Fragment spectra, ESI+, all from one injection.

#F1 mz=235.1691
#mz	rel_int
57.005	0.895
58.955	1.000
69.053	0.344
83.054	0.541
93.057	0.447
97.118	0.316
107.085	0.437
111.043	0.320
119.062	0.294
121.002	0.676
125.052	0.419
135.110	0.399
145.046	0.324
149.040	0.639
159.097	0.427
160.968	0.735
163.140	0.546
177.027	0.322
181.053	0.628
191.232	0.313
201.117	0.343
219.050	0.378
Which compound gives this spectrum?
Ion formula probably C15H23O2+. Some main peaks are unassigned, so the spectrum may be mixed. tR 49.3 min.

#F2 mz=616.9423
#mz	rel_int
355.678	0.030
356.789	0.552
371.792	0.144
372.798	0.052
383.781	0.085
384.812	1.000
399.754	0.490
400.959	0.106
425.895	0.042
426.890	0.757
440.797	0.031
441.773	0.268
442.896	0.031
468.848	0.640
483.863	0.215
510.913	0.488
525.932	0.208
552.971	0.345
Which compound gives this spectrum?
Likely inorganic or metal-containing ion. (p = 0.65). tR 49.3 min.

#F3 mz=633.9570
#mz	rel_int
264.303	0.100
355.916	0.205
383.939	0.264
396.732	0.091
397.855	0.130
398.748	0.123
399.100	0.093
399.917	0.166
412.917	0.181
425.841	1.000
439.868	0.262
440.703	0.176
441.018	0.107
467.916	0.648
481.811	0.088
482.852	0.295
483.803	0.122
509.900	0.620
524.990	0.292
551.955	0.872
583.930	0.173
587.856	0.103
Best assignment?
Likely inorganic or metal-containing ion. (p = 0.65). tR 49.3 min.

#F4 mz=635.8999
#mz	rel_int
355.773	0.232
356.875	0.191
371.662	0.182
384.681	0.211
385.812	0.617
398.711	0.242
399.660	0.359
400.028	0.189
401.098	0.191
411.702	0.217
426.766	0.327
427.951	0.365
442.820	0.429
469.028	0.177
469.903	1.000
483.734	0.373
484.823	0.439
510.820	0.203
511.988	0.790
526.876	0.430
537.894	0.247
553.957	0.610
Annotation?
Likely inorganic or metal-containing ion. (p = 0.65). tR 49.3 min.

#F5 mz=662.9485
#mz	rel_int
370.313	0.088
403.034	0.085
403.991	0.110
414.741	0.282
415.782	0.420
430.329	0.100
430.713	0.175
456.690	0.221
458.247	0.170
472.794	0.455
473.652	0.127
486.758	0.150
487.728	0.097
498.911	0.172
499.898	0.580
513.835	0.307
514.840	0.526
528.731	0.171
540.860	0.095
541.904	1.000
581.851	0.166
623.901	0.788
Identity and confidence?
Likely inorganic or metal-containing ion. (p = 0.65). tR 49.3 min.

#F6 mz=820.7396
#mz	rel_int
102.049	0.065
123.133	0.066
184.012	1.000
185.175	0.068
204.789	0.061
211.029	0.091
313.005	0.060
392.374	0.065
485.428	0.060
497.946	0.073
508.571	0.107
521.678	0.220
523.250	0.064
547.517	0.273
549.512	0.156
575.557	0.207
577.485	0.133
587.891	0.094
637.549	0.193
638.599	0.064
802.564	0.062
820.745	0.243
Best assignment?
Ion formula probably C51H98NO6+. This scan alone may not settle the call. tR 49.3 min.

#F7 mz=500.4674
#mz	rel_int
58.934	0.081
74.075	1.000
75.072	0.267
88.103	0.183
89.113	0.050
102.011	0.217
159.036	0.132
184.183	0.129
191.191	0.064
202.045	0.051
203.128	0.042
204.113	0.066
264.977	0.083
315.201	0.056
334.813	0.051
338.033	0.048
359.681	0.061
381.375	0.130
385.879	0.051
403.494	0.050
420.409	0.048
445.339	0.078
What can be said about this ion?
Ion formula probably C30H62NO4+. This scan alone may not settle the call. Some main peaks are unassigned, so the spectrum may be mixed. tR 49.3 min.

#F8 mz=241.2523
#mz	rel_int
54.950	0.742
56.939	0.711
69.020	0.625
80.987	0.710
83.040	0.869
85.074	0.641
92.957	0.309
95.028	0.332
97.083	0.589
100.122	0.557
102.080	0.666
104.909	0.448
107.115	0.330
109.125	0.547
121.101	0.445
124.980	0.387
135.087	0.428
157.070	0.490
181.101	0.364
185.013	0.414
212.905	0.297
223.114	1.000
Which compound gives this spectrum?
No formula scored well. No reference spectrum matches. tR 49.3 min.

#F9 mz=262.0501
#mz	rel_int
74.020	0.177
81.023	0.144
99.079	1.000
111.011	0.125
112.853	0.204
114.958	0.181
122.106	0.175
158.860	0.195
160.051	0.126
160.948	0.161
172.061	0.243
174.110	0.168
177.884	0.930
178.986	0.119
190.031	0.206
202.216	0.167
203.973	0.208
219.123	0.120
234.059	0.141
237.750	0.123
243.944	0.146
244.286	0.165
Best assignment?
No formula scored well. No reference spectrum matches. tR 49.3 min.

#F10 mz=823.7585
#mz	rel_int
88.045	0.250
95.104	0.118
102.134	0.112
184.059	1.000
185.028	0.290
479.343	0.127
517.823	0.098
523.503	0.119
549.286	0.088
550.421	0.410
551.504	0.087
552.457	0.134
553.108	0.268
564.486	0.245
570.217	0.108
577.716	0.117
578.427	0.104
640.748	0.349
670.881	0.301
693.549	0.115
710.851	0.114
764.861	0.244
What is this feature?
Ion formula probably C51H100NO6+. The selected precursor is its M+1 isotope peak. tR 49.3 min.

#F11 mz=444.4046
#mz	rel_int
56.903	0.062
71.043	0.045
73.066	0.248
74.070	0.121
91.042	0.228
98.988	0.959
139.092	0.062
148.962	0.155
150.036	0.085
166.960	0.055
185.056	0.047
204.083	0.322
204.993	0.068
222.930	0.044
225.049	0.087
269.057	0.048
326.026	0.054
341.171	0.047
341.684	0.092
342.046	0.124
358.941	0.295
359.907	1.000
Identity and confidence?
The ion is C26H54NO4+. This scan alone may not settle the call. Some main peaks are unassigned, so the spectrum may be mixed. tR 49.3 min.

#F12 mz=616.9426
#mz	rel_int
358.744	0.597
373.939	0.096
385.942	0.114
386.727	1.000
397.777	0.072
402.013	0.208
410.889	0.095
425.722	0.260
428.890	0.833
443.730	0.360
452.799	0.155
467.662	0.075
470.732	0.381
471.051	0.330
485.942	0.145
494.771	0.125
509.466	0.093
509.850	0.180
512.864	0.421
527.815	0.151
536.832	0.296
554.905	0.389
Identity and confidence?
Likely inorganic or metal-containing ion. (p = 0.65). tR 49.3 min.

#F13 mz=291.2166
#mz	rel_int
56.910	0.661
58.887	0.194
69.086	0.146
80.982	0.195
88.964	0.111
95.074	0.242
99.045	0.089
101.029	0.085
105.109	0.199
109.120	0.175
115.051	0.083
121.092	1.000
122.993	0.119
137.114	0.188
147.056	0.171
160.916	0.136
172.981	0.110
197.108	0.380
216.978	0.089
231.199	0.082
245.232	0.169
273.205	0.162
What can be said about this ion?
Neutral losses: H2O to 273.205. No formula scored well. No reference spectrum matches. tR 49.4 min.

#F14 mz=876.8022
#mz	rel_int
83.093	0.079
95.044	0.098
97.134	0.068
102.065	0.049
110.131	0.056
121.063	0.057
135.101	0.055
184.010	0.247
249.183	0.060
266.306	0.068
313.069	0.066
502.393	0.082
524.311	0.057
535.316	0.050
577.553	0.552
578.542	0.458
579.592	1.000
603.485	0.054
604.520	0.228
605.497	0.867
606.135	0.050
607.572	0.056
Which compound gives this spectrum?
Ion formula probably C55H106NO6+. tR 49.4 min.

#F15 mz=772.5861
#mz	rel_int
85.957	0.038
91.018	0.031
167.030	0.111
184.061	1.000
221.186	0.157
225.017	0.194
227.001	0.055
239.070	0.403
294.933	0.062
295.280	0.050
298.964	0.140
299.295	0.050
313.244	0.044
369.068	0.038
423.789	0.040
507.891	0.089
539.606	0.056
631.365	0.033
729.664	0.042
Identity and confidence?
Ion formula probably C43H83NO8P+. This scan alone may not settle the call. tR 49.4 min.

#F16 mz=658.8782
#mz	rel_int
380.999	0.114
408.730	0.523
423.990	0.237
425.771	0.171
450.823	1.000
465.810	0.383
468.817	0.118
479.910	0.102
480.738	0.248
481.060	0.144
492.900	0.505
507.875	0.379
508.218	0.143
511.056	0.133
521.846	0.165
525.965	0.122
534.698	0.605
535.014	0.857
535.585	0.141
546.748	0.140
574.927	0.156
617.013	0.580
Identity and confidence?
Likely inorganic or metal-containing ion. (p = 0.65). tR 49.4 min.

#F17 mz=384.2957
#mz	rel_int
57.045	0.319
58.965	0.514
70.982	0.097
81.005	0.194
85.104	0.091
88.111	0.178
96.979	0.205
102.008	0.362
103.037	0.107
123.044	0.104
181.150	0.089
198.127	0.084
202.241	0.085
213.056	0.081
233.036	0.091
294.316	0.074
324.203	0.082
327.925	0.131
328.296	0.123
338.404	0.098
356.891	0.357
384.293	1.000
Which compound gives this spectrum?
No formula scored well. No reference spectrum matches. tR 49.4 min.

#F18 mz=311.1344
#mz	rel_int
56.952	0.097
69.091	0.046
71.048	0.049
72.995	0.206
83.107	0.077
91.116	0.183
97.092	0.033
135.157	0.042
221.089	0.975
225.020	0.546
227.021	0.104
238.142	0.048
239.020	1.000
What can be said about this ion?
Likely siloxane background ion. This scan alone may not settle the call. (p = 0.93). tR 49.4 min.

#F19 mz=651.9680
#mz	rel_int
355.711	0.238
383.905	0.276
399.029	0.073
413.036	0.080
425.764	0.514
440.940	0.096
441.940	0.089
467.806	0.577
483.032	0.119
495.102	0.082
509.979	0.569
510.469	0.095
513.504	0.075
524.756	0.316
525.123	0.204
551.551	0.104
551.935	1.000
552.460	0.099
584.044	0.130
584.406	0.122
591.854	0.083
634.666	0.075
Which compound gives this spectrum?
Likely inorganic or metal-containing ion. (p = 0.65). tR 49.4 min.

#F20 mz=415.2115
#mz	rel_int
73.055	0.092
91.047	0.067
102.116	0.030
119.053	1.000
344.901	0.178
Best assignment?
Ion formula probably C24H31O6+. This scan alone may not settle the call. Some main peaks are unassigned, so the spectrum may be mixed. tR 49.4 min.

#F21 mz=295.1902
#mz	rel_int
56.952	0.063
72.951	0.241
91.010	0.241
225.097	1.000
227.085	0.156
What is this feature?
Likely siloxane background ion. This scan alone may not settle the call. (p = 0.93). tR 49.4 min.

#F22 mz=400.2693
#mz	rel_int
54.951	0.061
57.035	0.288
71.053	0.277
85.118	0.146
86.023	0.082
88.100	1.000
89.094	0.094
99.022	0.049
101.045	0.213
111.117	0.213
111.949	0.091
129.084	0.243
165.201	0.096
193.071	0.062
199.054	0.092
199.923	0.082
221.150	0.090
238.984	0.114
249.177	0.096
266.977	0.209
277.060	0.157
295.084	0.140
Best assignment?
Ion formula probably C21H38NO6+. Some main peaks are unassigned, so the spectrum may be mixed. tR 49.4 min.

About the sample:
Organism: Homo sapiens
Instrument: Orbitrap Eclipse
Sample: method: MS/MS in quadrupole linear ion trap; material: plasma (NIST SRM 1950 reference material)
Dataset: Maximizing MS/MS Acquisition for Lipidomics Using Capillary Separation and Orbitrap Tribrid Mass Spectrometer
Tags: lipidomics, nanoLC, tribrid instrument
Repository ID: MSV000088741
